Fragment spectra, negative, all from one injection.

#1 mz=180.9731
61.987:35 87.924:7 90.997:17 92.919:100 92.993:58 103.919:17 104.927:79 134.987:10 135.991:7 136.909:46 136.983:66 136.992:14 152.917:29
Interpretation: Reads as inorganic or metal-containing ion. The spectrum may be mixed. Eluted at 1069 s. Collision energy 30.

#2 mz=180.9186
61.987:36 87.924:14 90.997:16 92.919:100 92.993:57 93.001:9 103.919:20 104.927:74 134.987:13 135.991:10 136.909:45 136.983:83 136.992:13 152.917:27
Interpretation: Reads as inorganic or metal-containing ion. The spectrum may be mixed. Eluted at 1073 s. Collision energy 30.

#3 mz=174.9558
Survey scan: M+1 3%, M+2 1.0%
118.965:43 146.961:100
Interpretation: Reads as inorganic or metal-containing ion. Eluted at 1072 s. Collision energy 30.

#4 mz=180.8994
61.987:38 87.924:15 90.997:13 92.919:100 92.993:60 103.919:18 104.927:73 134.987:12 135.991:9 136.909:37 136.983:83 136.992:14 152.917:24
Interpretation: Reads as inorganic or metal-containing ion. The spectrum may be mixed. Eluted at 1072 s. Collision energy 30.

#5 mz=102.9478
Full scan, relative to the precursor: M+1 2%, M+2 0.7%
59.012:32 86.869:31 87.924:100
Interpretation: Reads as inorganic or metal-containing ion. This scan alone may not settle the call. Eluted at 1073 s. Collision energy 30.

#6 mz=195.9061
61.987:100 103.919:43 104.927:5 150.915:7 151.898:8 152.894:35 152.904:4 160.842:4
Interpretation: Reads as inorganic or metal-containing ion. The spectrum may be mixed. Eluted at 1073 s. Collision energy 30.

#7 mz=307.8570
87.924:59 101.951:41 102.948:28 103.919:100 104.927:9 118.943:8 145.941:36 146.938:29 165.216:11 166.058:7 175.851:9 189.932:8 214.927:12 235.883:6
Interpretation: Reads as inorganic or metal-containing ion. Eluted at 1070 s. Collision energy 30.

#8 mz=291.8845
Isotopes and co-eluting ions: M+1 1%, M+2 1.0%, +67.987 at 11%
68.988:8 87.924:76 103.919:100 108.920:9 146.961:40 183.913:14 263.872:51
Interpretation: Reads as inorganic or metal-containing ion. Eluted at 1069 s. Collision energy 30.

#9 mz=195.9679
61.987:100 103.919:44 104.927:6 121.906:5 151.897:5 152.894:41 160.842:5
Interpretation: Reads as inorganic or metal-containing ion. The spectrum may be mixed. Eluted at 1071 s. Collision energy 30.

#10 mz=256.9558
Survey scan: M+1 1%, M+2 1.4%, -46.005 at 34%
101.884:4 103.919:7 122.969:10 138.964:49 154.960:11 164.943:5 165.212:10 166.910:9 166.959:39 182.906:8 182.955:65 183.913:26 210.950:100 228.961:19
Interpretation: Reads as inorganic or metal-containing ion. Eluted at 1071 s. Collision energy 30.

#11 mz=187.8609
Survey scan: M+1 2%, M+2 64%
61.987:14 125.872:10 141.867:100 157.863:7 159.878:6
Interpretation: Reads as inorganic or metal-containing ion. Eluted at 1072 s. Collision energy 30.

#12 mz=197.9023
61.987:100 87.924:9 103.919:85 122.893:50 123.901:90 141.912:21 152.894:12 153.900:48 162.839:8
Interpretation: Reads as inorganic or metal-containing ion. The spectrum may be mixed. Eluted at 1071 s. Collision energy 30.

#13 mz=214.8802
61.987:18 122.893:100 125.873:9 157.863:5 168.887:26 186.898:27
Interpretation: Reads as inorganic or metal-containing ion. Eluted at 1068 s. Collision energy 30.

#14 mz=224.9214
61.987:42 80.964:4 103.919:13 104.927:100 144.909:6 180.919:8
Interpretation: Reads as inorganic or metal-containing ion. The spectrum may be mixed. Eluted at 1070 s. Collision energy 30.

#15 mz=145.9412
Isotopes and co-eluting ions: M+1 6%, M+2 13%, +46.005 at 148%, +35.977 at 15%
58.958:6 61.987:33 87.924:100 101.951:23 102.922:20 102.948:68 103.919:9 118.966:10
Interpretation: Reads as inorganic or metal-containing ion. Eluted at 1070 s. Collision energy 30.

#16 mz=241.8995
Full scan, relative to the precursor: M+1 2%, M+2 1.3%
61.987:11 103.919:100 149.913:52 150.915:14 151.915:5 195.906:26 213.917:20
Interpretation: Reads as inorganic or metal-containing ion. Eluted at 1069 s. Collision energy 30.

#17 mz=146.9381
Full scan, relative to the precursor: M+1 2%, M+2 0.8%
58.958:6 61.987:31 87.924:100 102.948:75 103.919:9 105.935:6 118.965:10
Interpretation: Reads as inorganic or metal-containing ion. Eluted at 1071 s. Collision energy 30.

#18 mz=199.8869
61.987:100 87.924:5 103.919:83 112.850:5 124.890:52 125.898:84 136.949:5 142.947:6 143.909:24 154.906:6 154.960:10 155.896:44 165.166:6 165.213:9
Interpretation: Reads as inorganic or metal-containing ion. The spectrum may be mixed. Eluted at 1070 s. Collision energy 30.

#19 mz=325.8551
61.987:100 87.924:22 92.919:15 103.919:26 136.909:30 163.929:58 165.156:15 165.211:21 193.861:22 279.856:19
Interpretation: Reads as inorganic or metal-containing ion. Eluted at 1073 s. Collision energy 30.

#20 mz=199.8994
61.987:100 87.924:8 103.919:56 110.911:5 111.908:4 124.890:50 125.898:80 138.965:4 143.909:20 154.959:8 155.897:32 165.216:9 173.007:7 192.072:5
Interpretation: Reads as inorganic or metal-containing ion. The spectrum may be mixed. Eluted at 1071 s. Collision energy 30.

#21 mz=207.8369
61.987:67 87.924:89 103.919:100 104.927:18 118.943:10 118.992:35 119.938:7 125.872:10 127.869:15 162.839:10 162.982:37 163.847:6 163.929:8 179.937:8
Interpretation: Reads as inorganic or metal-containing ion. The spectrum may be mixed. Eluted at 1072 s. Collision energy 30.

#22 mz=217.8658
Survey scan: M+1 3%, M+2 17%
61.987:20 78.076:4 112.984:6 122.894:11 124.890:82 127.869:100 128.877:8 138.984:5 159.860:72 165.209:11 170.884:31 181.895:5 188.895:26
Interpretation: Reads as inorganic or metal-containing ion. Eluted at 1073 s. Collision energy 30.

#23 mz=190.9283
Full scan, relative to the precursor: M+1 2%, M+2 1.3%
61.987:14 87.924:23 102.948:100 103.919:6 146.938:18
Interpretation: Reads as inorganic or metal-containing ion. Eluted at 1070 s. Collision energy 30.

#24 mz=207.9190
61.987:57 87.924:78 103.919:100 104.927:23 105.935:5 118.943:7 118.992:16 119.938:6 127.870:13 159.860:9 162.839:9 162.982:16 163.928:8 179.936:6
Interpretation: Reads as inorganic or metal-containing ion. The spectrum may be mixed. Eluted at 1069 s. Collision energy 30.

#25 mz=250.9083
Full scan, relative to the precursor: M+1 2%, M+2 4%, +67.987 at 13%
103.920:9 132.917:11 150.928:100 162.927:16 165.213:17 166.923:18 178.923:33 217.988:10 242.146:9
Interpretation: Reads as inorganic or metal-containing ion. Eluted at 1070 s. Collision energy 30.

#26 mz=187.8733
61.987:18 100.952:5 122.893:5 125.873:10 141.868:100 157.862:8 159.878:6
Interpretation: Reads as inorganic or metal-containing ion. The spectrum may be mixed. Eluted at 1070 s. Collision energy 30.

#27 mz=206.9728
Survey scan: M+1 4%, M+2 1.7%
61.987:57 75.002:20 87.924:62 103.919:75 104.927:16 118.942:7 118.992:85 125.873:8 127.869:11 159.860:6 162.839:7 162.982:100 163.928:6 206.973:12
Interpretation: Reads as inorganic or metal-containing ion. Eluted at 1069 s. Collision energy 30.

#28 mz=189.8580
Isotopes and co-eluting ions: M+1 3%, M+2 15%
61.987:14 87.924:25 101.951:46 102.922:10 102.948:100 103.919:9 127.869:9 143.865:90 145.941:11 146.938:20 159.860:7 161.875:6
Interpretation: Reads as inorganic or metal-containing ion. Eluted at 1067 s. Collision energy 30.

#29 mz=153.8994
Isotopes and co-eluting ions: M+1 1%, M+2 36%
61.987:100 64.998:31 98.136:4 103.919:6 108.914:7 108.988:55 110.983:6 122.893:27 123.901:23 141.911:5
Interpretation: Reads as inorganic or metal-containing ion. Eluted at 1073 s. Collision energy 30.

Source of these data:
Source: Homo sapiens
Instrument: Thermo Q Exactive Orbitrap
Sample metadata: strain: 5637 bladder cancer cell line; time: 24 h; material: cultured cells; method: negative mode, reversed phase; treatment: Hypoxia plus glucose restriction; sample source: 5637 cells
Title: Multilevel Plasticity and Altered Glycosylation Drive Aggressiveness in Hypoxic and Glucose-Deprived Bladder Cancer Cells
